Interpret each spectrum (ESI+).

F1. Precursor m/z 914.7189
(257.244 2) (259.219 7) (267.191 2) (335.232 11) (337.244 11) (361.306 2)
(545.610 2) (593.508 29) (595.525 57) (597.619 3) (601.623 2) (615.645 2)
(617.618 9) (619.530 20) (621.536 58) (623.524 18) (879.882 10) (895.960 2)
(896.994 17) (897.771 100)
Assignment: Best ion formula, uncertain: C59H96NO6+. Eluted at 25.5 min.

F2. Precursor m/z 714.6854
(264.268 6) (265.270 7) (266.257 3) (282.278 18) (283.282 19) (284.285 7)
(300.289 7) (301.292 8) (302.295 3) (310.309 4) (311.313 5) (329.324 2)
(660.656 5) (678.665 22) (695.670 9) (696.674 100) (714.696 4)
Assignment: Best ion formula, uncertain: C44H90NO5+. The selected precursor is its M+2 isotope peak. Eluted at 25.6 min.

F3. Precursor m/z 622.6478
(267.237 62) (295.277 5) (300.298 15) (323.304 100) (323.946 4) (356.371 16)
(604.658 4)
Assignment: Best ion formula, uncertain: C41H84NO2+. This scan alone may not settle the call. Much of the strong signal is not assigned to this ion. Eluted at 25.2 min.

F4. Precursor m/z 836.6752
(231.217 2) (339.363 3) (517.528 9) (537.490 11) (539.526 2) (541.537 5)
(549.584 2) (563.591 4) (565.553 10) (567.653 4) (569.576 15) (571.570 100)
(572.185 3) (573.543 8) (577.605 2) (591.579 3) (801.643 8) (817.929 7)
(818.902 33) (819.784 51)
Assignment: Best ion formula, uncertain: C53H90NO6+. This scan alone may not settle the call. Eluted at 25.4 min.

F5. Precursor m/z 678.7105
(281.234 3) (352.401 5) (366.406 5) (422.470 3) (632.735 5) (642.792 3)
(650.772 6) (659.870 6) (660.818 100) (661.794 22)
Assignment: Best ion formula, uncertain: C45H92NO2+. This scan alone may not settle the call. Eluted at 25.4 min.

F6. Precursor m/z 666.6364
(95.085 1) (121.101 1) (252.269 1)(C17H34N+) (264.268 5)(C18H34N+) (265.252 3)(C18H33O+) (280.263 1)
(282.279 16)(C18H36NO+) (296.331 1)(C20H42N+) (300.289 20)(C18H38NO2+) (366.372 1)(C24H48NO+) (367.376 1) (368.380 1)
(384.326 2) (384.383 2)(C24H50NO2+) (385.330 1)(C23H45O4+) (426.394 1)(C26H52NO3+) (630.612 2) (647.654 1)
(648.637 13) (666.636 100)(precursor)
Assignment: Likely the lipid Cer 42:1;O3 (C42H83NO4, [M+H]+). (p = 0.76). Eluted at 25.4 min.

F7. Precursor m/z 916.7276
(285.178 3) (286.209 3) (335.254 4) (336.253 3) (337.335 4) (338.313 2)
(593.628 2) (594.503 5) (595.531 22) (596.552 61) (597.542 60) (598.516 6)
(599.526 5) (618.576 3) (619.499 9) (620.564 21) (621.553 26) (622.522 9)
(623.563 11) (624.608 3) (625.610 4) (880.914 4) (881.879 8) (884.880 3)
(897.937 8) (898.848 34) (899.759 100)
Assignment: Best ion formula, uncertain: C59H96NO6+. The selected precursor is its M+2 isotope peak. Eluted at 25.6 min.

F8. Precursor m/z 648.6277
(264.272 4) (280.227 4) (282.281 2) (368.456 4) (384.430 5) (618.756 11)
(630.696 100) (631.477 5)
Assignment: Best ion formula, uncertain: C42H82NO3+. This scan alone may not settle the call. Much of the strong signal is not assigned to this ion. Eluted at 25.3 min.

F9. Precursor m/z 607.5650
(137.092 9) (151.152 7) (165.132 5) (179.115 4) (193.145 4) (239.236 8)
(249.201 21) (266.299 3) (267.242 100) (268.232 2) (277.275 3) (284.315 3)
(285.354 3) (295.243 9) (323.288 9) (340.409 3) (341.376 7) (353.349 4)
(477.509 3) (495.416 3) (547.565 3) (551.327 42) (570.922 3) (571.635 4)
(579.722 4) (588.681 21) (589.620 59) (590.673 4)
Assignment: Ion formula C39H75O4+; adduct and structure open. This scan alone may not settle the call. Eluted at 25.3 min.

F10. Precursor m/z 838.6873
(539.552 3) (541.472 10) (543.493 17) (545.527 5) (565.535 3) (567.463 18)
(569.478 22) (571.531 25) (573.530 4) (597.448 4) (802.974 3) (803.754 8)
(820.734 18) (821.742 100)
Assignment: Best ion formula, uncertain: C53H92NO6+. This scan alone may not settle the call. Much of the strong signal is not assigned to this ion. Eluted at 25.6 min.

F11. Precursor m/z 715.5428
(95.085 10)(C7H11+) (107.085 5)(C8H11+) (109.101 11)(C8H13+) (119.085 3)(C9H11+) (121.101 8)(C9H13+) (123.116 7)(C9H15+)
(133.101 3)(C10H13+) (135.116 8)(C10H15+) (137.132 5)(C10H17+) (147.116 5)(C11H15+) (149.132 7)(C11H17+) (161.132 5)(C12H17+)
(163.148 5)(C12H19+) (175.148 4)(C13H19+) (187.075 29)(C12H11O2+) (189.164 4)(C14H21+) (201.164 3)(C15H21+) (203.179 4)(C15H23+)
(215.179 3)(C16H23+) (225.091 9)(C15H13O2+) (227.106 14)(C15H15O2+) (253.122 3)(C17H17O2+) (346.346 5) (364.357 12)
(382.367 4) (696.666 33) (697.669 33) (715.545 100)(precursor)
Assignment: Best ion formula, uncertain: C51H71O2+. (p = 0.58). Eluted at 25.5 min.

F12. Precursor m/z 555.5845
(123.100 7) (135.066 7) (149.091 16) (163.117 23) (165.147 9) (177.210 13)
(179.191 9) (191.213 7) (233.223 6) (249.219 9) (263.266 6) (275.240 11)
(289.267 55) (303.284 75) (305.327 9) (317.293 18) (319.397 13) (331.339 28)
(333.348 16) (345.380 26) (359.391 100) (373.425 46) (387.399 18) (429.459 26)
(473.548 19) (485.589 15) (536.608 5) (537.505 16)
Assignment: Ion formula C40H75+; adduct and structure open. This scan alone may not settle the call. Much of the strong signal is not assigned to this ion. Eluted at 25.2 min.

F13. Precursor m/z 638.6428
(284.294 11)(C18H38NO+) (298.310 3) (310.346 8)(C21H44N+) (326.341 4) (327.344 4) (328.348 2)
(336.362 11)(C23H46N+) (340.357 2) (354.373 24)(C23H48NO+) (372.383 5)(C23H50NO2+) (382.404 3) (602.623 10)(C41H80NO+ (loss of 2 H2O))
(606.617 4) (620.633 100)(C41H82NO2+ (loss of H2O))
Assignment: Likely the lipid Cer 41:0;O2 (C41H83NO3, [M+H]+). (p = 0.78). Eluted at 25.3 min.

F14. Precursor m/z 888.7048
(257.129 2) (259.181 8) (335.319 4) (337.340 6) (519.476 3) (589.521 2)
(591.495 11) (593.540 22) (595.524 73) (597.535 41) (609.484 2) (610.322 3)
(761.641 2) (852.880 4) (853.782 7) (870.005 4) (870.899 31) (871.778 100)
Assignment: Best ion formula, uncertain: C57H94NO6+. Eluted at 25.3 min.

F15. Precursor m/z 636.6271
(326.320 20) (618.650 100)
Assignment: Best ion formula, uncertain: C41H82NO3+. Much of the strong signal is not assigned to this ion. Eluted at 25.3 min.

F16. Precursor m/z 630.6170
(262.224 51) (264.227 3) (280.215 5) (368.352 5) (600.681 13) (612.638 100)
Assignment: Best ion formula, uncertain: C42H80NO2+. This scan alone may not settle the call. Much of the strong signal is not assigned to this ion. Eluted at 25.2 min.

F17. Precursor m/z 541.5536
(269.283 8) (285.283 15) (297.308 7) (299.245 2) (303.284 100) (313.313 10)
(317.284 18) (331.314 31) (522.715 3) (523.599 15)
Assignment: Best ion formula, uncertain: C35H73O3+. Much of the strong signal is not assigned to this ion. Eluted at 25.3 min.

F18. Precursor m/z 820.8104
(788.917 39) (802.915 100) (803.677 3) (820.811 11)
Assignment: Ion formula C53H106NO4+; adduct and structure open. This scan alone may not settle the call. Much of the strong signal is not assigned to this ion. Eluted at 25.4 min.

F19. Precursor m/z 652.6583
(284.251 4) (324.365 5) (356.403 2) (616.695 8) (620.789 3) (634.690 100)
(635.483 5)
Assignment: Ion formula C42H86NO3+; adduct and structure open. This scan alone may not settle the call. Much of the strong signal is not assigned to this ion. Eluted at 25.5 min.

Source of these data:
Source given for the study: soil microbial community
Acquired on: LTQ Orbitrap Velos Pro
Time: 180 min after wet-up
Material: arid grassland soil
Treatment: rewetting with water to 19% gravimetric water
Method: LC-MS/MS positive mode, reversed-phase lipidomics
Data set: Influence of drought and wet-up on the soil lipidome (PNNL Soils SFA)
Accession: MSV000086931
